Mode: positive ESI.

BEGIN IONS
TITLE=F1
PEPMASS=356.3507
75.0228 9
101.0386 4
114.0885 4
125.0888 5
142.1236 5
149.0804 5
149.0970 4
169.1382 7
184.1387 5
247.2417 4
254.7243 5
313.2904 6
314.2965 7
321.3130 7 C22H41O+ loss of H2O + NH3
331.3068 17
333.2878 4
333.3225 5
338.3405 100 C22H44NO+ loss of H2O
339.3492 5
349.3129 5
354.3186 15
356.3506 11 precursor
END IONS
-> Ion C22H46NO2+, likely [M+H]+ of C22H45NO2; structure open. Confidence 0.75. Retention 7.1 min.

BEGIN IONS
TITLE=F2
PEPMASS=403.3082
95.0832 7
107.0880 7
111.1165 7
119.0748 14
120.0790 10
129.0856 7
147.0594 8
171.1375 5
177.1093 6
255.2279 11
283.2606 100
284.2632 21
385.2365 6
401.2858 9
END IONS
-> Ion formula probably C22H43O6+. A better scan would help confirm this. Retention 7.5 min.

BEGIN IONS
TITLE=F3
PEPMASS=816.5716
99.0776 6
123.1155 4
133.0838 4
135.1152 4
157.1181 8
161.1251 4
171.1365 100 C10H19O2+
172.1385 10
199.1674 8
215.1069 4
215.1709 5
227.1980 6
229.1945 4
241.1921 5
247.2113 5
337.2828 4
793.6757 4
811.7964 4
812.4543 5
813.4251 5
813.5416 4
816.5637 20 precursor
END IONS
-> [M+NH4]+ of C40H78O15; a weak lead is CCCCCCCC(=O)OCCOCCOCCOCCOCCOCCOCCOCCOCCOCCOCCOCCOC(=O)CCCCCCC or something close to it. A better scan would help confirm this. Confidence 0.51. Retention 7.0 min.
Structure candidates for C40H78O15 [M+NH4]+, most likely first: 35% CCCCCCCC(=O)OCCOCCOCCOCCOCCOCCOCCOCCOCCOCCOCCOCCOC(=O)CCCCCCC | 9% CCCCCCCCCC(=O)OCCOCCOCCOCCOCCOCCOCCOCCOCCOCCOCCOCCOC(=O)CCCCC | 9% CCCCC(CC)C(=O)OCCOCCOCCOCCOCCOCCOCCOCCOCCOCCOCCOCCOC(=O)C(CC)CCCC | 7% CCCCCCCC(=O)OCCOCCOCCOCCOCCOCCOCCOCCOCCOCCOCCOCCOC(=O)C(CC)CCCC | 40% something else

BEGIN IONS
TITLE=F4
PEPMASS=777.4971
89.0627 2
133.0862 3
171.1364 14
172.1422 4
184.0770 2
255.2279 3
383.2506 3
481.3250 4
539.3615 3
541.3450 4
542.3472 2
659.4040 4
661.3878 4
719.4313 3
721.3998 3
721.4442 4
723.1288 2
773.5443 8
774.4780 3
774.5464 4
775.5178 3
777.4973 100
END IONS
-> Ion formula probably C38H74NaO14+. A better scan would help confirm this. Retention 7.0 min.

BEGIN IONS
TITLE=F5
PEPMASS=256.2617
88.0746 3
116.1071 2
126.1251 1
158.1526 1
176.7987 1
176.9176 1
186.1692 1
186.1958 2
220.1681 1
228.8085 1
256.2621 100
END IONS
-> Composition C16H34NO+; not identified further. A better scan would help confirm this. Retention 7.0 min.

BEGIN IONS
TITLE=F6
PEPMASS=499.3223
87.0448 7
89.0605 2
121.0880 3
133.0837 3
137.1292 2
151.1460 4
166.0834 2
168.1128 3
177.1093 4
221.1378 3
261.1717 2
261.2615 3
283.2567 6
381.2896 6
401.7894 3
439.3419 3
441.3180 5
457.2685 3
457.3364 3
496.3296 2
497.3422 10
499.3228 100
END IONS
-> Ion formula probably C29H48NaO3S+. This ion alone may not settle the call. Retention 7.4 min.

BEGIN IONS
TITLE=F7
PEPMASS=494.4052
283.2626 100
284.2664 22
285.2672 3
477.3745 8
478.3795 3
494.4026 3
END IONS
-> Composition C26H56NO7+; not identified further. Some main peaks are unassigned, so the spectrum may be mixed. Retention 7.5 min.

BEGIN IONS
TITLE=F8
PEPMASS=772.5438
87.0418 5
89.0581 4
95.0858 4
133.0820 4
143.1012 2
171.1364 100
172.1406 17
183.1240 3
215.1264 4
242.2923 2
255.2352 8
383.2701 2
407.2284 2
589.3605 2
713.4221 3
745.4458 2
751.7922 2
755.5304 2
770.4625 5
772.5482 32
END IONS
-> Composition C38H78NO14+; not identified further. A better scan would help confirm this. Retention 7.0 min.

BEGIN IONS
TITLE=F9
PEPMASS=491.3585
89.0615 3
98.9792 2
111.1152 3
121.0779 3
133.0852 7
149.1370 2
283.2218 7
283.2609 100 C18H35O2+
284.2656 20
309.2767 4
310.2849 4
315.3057 2
386.8123 2
END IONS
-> [M+H]+ of C26H50O8; a weak lead is CCCCCCCCCCCCCCCC(=O)OCCOCCOCCOCCOCC(=O)O or something close to it. A better scan would help confirm this. Confidence 0.67. Retention 7.5 min.
Structure candidates for C26H50O8 [M+H]+, most likely first: 67% CCCCCCCCCCCCCCCC(=O)OCCOCCOCCOCCOCC(=O)O | 33% something else

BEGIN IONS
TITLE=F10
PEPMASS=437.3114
89.0590 37 C4H9O2+
91.0613 9
98.9827 24
109.0988 10
116.9929 8
117.0884 12
133.0896 14
152.0557 8
177.1103 18
183.0979 9
221.2303 11
239.2344 20
253.1420 9
283.2617 100 C18H35O2+ loss of C4H10O6
284.2367 9
284.2708 42
317.2380 14
371.2274 9
377.2581 29
393.2769 8
434.8044 12
435.3767 8
END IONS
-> Ion formula probably C22H45O8+. Confidence 0.52. Retention 7.4 min.

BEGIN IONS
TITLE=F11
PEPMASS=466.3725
227.1980 3
255.2298 100 C16H31O2+
256.2335 22
449.3469 11 C24H49O7+ loss of NH3
450.3522 3
466.3714 4 precursor
END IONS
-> [M+NH4]+ of C24H48O7; a weak lead is CCCCCCCCCCCCCC(=O)OCCOCCOCCOCCOCCO or something close to it. Likely class: Fatty Acyls. Confidence 0.67. Retention 7.0 min.
Structure candidates for C24H48O7 [M+NH4]+, most likely first: 67% CCCCCCCCCCCCCC(=O)OCCOCCOCCOCCOCCO | 33% something else

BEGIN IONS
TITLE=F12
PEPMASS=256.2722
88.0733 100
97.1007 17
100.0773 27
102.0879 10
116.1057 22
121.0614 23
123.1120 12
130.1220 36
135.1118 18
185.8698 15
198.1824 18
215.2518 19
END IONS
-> Unknown. Retention 7.0 min.

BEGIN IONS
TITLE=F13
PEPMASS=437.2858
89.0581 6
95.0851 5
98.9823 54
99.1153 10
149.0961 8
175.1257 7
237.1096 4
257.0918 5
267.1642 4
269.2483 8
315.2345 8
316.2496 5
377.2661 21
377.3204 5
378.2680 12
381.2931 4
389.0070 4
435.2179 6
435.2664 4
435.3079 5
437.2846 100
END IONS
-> Ion formula probably C23H42NaO6+. A better scan would help confirm this. Retention 7.3 min.

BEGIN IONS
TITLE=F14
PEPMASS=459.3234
85.1019 7 C6H13+
89.0583 13
107.0475 5
117.0334 4
117.0885 4
123.0848 5
125.1294 4
133.0849 26
134.0886 6
145.0197 4
155.0962 5
177.1115 24
189.9412 5
214.8125 4
221.1400 5
239.2340 4
283.2617 100 C18H35O2+ loss of C9H8N2O2
283.7242 5
284.2593 12 C17H34NO2+ loss of C10H9NO2
327.2152 4
457.2715 6
457.3474 46
END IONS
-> Ion formula probably C27H43N2O4+. A better scan would help confirm this. Confidence 0.69. Retention 7.3 min.

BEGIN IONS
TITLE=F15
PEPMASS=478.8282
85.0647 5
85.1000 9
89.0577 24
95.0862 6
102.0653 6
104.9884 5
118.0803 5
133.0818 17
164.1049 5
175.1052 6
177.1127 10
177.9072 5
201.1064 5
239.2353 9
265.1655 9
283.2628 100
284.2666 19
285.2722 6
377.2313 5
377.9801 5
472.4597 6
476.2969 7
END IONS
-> By mass alone: 102.0653 C3H8N3O+, 95.0862 C7H11+, 85.1000 C6H13+. Retention 7.3 min.

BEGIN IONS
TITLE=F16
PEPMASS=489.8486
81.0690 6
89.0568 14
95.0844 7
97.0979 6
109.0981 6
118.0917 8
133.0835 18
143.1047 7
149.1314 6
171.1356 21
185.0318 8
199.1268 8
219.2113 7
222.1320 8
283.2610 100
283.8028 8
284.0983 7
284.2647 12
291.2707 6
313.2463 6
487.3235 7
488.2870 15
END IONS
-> By mass alone: 149.1314 C11H17+, 81.0690 C6H9+. Retention 7.3 min.

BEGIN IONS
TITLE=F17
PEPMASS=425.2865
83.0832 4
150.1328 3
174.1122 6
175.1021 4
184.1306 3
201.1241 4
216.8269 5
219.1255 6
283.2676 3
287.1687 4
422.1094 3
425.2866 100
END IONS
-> Ion formula probably C22H42NaO6+. A better scan would help confirm this. Retention 7.5 min.

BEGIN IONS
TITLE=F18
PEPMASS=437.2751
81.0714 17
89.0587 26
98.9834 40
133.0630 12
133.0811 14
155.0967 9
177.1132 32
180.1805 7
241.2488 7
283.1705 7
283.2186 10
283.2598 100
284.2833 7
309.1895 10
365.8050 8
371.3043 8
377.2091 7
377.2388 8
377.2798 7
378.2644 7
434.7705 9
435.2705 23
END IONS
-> By mass alone: 89.0587 C4H9O2+. Retention 7.4 min.

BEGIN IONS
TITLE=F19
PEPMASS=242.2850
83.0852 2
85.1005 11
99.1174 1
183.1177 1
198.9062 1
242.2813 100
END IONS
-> Candidate ion formulas, none certain: C16H36N+ (72% of fragment height). If C16H36N+: fragments: 99.1174 C7H15+, 85.1005 C6H13+, 83.0852 C6H11+. Retention 7.1 min.

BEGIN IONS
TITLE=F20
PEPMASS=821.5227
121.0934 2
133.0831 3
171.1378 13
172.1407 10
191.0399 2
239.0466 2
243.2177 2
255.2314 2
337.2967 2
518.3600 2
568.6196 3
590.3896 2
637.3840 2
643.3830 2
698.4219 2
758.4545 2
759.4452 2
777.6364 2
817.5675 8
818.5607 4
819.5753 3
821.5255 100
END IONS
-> Ion formula probably C40H78NaO15+. A better scan would help confirm this. Retention 7.0 min.

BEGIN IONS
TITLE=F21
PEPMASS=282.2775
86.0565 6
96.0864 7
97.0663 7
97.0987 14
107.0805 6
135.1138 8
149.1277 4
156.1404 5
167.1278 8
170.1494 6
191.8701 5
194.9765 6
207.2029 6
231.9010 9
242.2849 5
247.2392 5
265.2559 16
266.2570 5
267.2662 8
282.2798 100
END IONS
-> Composition C18H36NO+; not identified further. A better scan would help confirm this. Retention 7.2 min.

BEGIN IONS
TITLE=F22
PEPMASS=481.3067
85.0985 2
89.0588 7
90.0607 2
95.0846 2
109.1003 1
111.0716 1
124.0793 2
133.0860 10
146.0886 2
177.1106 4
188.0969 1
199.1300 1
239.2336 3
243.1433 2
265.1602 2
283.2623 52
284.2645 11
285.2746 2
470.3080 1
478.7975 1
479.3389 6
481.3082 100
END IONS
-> By mass alone: 89.0588 C4H9O2+. Retention 7.3 min.

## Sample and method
Organism or sample type: Homo sapiens
Instrument: maXis
Study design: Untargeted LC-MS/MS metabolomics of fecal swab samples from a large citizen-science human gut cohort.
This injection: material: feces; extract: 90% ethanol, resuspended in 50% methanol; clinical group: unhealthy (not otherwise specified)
Project: AmericanGut3K dataset
